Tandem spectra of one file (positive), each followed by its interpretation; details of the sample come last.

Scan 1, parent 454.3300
big peaks [> 40 %]: [104.1069 [C5H14NO+]]
mid-size peaks [10–40 %]: [86.0964 [C5H12N+] 124.9999 [C2H6O4P+] 184.0733 [C5H15NO4P+] 454.3300 [C22H49NO6P+ (precursor)]]
small peaks [≤ 10 %]: [60.0812 95.0855 105.1101 109.1011 119.0849 121.1008 149.0960 273.1820 317.6709 413.2645]
Result: Likely the lipid LPC O-14:0 (C22H48NO6P, [M+H]+). Confidence 0.78. Retention time: 348 s.

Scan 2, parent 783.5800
big peaks [> 40 %]: [355.2625 [C24H35O2+] 357.2782 [C24H37O2+]]
mid-size peaks [10–40 %]: [337.2527 [C24H33O+] 356.2659 373.2727 [C24H37O3+]]
small peaks [≤ 10 %]: [53.0603 107.0857 [C8H11+] 147.1169 [C11H15+] 163.1484 [C12H19+] 175.1504 205.1975 211.8450 215.1795 [C16H23+] 338.2561 358.2833 374.2731 568.3912 584.1048]
Result: [M+H]+ of C48H78O8; a weak lead is CC(CCC(=O)O)C1CCC2C3C(O)CC4CC(OC(=O)CCC(C)C5CCC6C7C(O)CC8CC(O)CCC8(C)C7CC(O)C56C)CCC4(C)C3CCC12C or something close to it. Confidence 0.51. Retention time: 348 s.
Chance of each structure for C48H78O8 [M+H]+: CC(CCC(=O)O)C1CCC2C3C(O)CC4CC(OC(=O)CCC(C)C5CCC6C7C(O)CC8CC(O)CCC8(C)C7CC(O)C56C)CCC4(C)C3CCC12C: 0.38; CC(CCC(=O)OC1CCC2(C)C(C1)CC(O)C1C2CC(O)C2(C)C(C(C)CCC(=O)O)CCC12)C1CCC2C3CCC4CC(O)CCC4(C)C3CC(O)C12C: 0.10; CC(CCC(=O)OC1CCC2(C)C(C1)CC(O)C1C2CC(O)C2(C)C(C(C)CCC(=O)O)CCC12)C1CCC2C3C(O)CC4CC(O)CCC4(C)C3CCC12C: 0.07; not listed: 0.45

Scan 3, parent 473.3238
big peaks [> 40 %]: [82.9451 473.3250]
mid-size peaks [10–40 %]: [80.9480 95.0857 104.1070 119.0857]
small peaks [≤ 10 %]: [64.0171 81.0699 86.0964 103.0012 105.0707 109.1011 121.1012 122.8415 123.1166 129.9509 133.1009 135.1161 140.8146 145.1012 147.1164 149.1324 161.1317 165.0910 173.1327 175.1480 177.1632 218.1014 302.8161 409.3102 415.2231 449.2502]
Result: The ion is C27H46NaO5+. This ion alone may not settle the call. Retention time: 349 s.

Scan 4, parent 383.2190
big peaks [> 40 %]: [383.2189 [C22H32NaO4+ (precursor)]]
small peaks [≤ 10 %]: [69.0699 [C5H9+] 81.0700 [C6H9+] 85.0284 [C4H5O2+] 91.0536 [C7H7+] 93.0698 [C7H9+] 95.0852 [C7H11+] 97.1008 [C7H13+] 105.0691 [C8H9+] 107.0855 [C8H11+] 119.0859 [C9H11+] 135.1169 [C10H15+] 157.8597 189.1638 [C14H21+ (C8H11NaO4 lost)] 365.2091 [C22H30NaO3+ (H2O lost)] 367.4196]
Result: Tentative composition C22H32NaO4+. Confidence 0.80. Retention time: 349 s.

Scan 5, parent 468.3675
big peaks [> 40 %]: [397.3097 [C27H41O2+ (H9NO3 lost)] 415.3201 [C27H43O3+ (2 H2O + NH3 lost)]]
small peaks [≤ 10 %]: [53.8931 81.0700 [C6H9+] 84.0812 104.0330 105.0838 107.0855 [C8H11+] 119.0861 [C9H11+] 159.1164 [C12H15+] 165.0898 213.7827 231.2757 257.2274 307.1716 414.1780 433.3913 450.9014 454.7018]
Result: [M+NH4]+ of C27H46O5; probably trihydroxycholestanoic acid, CC(CCCC(C)C1CCC2C3C(O)CC4CC(O)CCC4(C)C3CC(O)C12C)C(=O)O or a near isomer. Likely class: Steroids and steroid derivatives. Confidence 0.74. Retention time: 350 s.
Chance of each structure for C27H46O5 [M+NH4]+: trihydroxycholestanoic acid, CC(CCCC(C)C1CCC2C3C(O)CC4CC(O)CCC4(C)C3CC(O)C12C)C(=O)O: 0.42; CCC1C(O)C2C(CC(O)C3(C)C(C(C)CC(C)C(=O)O)CCC23)C2(C)CCC(O)CC12: 0.09; 3alpha,7alpha,24-trihydroxy-5beta-cholestan-26-oic acid, CC(CCC(O)C(C)C(=O)O)C1CCC2C3C(O)CC4CC(O)CCC4(C)C3CCC12C: 0.06; 1beta,3alpha,7alpha-trihydroxy-5beta-cholestan-26-oic acid, CC(CCCC(C)C1CCC2C3C(O)CC4CC(O)CC(O)C4(C)C3CCC12C)C(=O)O: 0.05; CCCC1C(O)C2C(CC(O)C3(C)C(C(C)CCC(=O)O)CCC23)C2(C)CCC(O)CC12: 0.05; not listed: 0.33

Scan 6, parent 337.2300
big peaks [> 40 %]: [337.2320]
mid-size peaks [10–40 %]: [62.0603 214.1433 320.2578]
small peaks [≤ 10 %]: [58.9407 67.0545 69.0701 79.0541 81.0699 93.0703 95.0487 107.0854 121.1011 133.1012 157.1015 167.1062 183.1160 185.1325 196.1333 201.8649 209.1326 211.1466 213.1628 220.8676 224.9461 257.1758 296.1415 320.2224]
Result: Low-mass fragments fit 133.1012 C10H13+, 121.1011 C9H13+, 107.0854 C8H11+, 93.0703 C7H9+, 81.0699 C6H9+, 79.0541 C6H7+, 69.0701 C5H9+, 67.0545 C5H7+, 62.0603 C2H8NO+. No confident formula. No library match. Retention time: 351 s.

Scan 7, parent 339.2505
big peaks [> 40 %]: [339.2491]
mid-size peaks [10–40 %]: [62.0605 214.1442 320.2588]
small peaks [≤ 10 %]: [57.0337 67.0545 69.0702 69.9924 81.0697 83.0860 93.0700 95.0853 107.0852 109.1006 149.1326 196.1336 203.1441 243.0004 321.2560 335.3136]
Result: Ion C18H36NaO4+, likely [M+Na]+ of C18H36O4; structure open. Retention time: 352 s.

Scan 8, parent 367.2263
big peaks [> 40 %]: [367.2274 [C24H31O3+ (precursor)]]
mid-size peaks [10–40 %]: [159.1169 [C12H15+] 266.1654 [C19H22O+•] 267.1722 349.2883]
small peaks [≤ 10 %]: [79.0543 [C6H7+] 81.0698 [C6H9+] 105.0702 [C8H9+] 107.0854 [C8H11+] 133.1015 [C10H13+] 147.0547 154.0581 209.1326 [C16H17+ (C8H14O3 lost)] 326.1779]
Result: Tentative composition C24H31O3+. Confidence 0.90. Retention time: 352 s.

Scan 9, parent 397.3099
big peaks [> 40 %]: [397.3100 [C27H41O2+ (precursor)]]
mid-size peaks [10–40 %]: [95.0855 [C7H11+] 105.0696 [C8H9+] 133.1006 [C10H13+] 145.1009 [C11H13+] 147.1164 [C11H15+] 159.1167 [C12H15+] 379.3157]
small peaks [≤ 10 %]: [67.0545 [C5H7+] 82.9327 97.1201 107.0854 [C8H11+] 109.1006 [C8H13+] 131.0853 [C10H11+] 135.1166 [C10H15+] 149.1327 [C11H17+] 171.1170 [C13H15+] 173.1322 [C13H17+] 213.1630 [C16H21+ (C11H20O2 lost)] 227.1788 [C17H23+ (C10H18O2 lost)] 254.2009 255.2107 [C19H27+ (C8H14O2 lost)] 374.3632]
Result: Tentative composition C27H41O2+. Confidence 0.85. Retention time: 352 s.

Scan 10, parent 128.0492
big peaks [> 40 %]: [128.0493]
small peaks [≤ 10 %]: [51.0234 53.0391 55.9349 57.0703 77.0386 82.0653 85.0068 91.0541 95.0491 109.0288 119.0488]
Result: Tentative composition C9H6N+. Retention time: 354 s.

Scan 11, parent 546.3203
big peaks [> 40 %]: [146.0599 [C9H8NO+] 174.0549 [C10H8NO2+] 192.0655 [C10H10NO3+] 355.2628 [C24H35O2+ (C10H9NO3 lost)]]
small peaks [≤ 10 %]: [93.0698 95.0858 107.0853 119.0854 131.0864 133.1010 145.1011 [C11H13+] 147.0629 159.1170 175.1465 185.1321 209.1324 [C16H17+] 213.1628 [C16H21+] 227.1429 245.1536 247.1674 254.2009 319.2411 356.2651]
Result: Tentative composition C34H44NO5+. This ion alone may not settle the call. Confidence 0.72. Retention time: 355 s.

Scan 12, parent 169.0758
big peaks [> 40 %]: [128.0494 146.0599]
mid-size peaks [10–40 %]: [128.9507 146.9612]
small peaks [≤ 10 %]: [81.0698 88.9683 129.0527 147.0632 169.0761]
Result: Probably not a sample metabolite as such: calcium adduct ion, CaC5H13N4+. Confidence 0.74. Retention time: 355 s.

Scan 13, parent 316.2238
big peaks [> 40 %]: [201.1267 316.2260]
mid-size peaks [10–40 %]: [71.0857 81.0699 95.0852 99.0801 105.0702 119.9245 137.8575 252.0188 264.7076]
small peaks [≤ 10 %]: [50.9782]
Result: Low-mass fragments fit 105.0702 C8H9+, 95.0852 C7H11+, 81.0699 C6H9+, 71.0857 C5H11+. No confident formula. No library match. Retention time: 356 s.

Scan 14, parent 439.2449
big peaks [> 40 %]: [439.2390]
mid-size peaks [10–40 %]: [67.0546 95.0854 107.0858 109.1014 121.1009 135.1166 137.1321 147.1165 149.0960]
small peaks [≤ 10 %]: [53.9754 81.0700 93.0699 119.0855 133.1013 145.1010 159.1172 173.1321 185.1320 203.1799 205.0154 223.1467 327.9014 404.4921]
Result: Low-mass fragments fit 173.1321 C13H17+, 159.1172 C12H15+, 149.0960 C10H13O+, 147.1165 C11H15+, 145.1010 C11H13+, 137.1321 C10H17+, 135.1166 C10H15+, 133.1013 C10H13+, 121.1009 C9H13+, 119.0855 C9H11+, 109.1014 C8H13+, 107.0858 C8H11+, 95.0854 C7H11+, 93.0699 C7H9+, 81.0700 C6H9+, 67.0546 C5H7+. No confident formula. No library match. Retention time: 357 s.

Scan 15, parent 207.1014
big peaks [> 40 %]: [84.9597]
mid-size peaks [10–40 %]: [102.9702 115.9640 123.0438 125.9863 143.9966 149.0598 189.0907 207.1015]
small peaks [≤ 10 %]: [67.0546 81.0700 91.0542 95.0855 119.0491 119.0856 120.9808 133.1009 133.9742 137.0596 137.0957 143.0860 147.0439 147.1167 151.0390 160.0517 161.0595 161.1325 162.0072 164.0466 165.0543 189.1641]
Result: The ion is C12H15O3+. Some main peaks are unassigned, so the spectrum may be mixed. Retention time: 358 s.

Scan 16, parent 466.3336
big peaks [> 40 %]: [75.0265 [C3H7S+] 430.3135 [C27H44NOS+ (2 H2O lost)]]
mid-size peaks [10–40 %]: [92.0527 [C3H10NS+] 121.1012 [C9H13+] 215.1788 [C16H23+]]
small peaks [≤ 10 %]: [52.0495 81.0700 [C6H9+] 95.0854 [C7H11+] 105.0748 119.0850 [C9H11+] 135.1173 [C10H15+] 147.1377 [C8H19O2+] 149.1320 [C11H17+] 175.1488 [C13H19+] 215.2616 224.2758 321.2579 [C24H33+ (C3H15NO3S lost)] 339.2695 [C24H35O+ (C3H13NO2S lost)]]
Result: [M+H]+ of C27H47NO3S; a weak lead is CSCCNC(=O)CCC(C)C1CCC2C3CCC4CC(O)CCC4(C)C3CC(O)C12C or something close to it. Likely class: Steroids and steroid derivatives. Confidence 0.52. Retention time: 358 s.
Chance of each structure for C27H47NO3S [M+H]+: CSCCNC(=O)CCC(C)C1CCC2C3CCC4CC(O)CCC4(C)C3CC(O)C12C: 0.43; CSCCNC(=O)CCC(C)C1CCC2C3C(O)CC4CC(O)CCC4(C)C3CCC12C: 0.19; not listed: 0.38

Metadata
Organism or sample type: Homo sapiens
Mass spectrometer: Q Exactive
Preparation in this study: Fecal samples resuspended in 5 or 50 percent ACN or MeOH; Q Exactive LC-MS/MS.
This injection: extract: 5% acetonitrile; material: feces
Title: Fecal characterization test dataset
